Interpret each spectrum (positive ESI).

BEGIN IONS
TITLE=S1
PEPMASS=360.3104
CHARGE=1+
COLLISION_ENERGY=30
81.0705 48 C6H9+
107.9669 52
145.8846 42
261.2228 46
279.2325 100 C18H31O2+ (C2H11NO2 lost)
END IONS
Best ion formula, uncertain: C20H42NO4+. (p = 0.62). Observed at 938 s.

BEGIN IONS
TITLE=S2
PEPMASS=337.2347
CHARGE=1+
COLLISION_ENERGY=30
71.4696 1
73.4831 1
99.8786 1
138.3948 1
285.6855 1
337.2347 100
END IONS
The ion is C18H34NaO4+. Another ion of the same compound would help confirm this. Observed at 938 s.

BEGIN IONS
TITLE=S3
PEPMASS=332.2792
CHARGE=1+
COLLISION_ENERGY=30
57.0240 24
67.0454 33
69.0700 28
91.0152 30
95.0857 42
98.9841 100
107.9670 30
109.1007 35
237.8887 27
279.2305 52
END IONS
The ion is C18H38NO4+. Another ion of the same compound would help confirm this. Much of the strong signal is not assigned to this ion. Observed at 939 s.

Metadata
MS platform: Thermo Q Exactive Orbitrap
Run type: pooled QC
Run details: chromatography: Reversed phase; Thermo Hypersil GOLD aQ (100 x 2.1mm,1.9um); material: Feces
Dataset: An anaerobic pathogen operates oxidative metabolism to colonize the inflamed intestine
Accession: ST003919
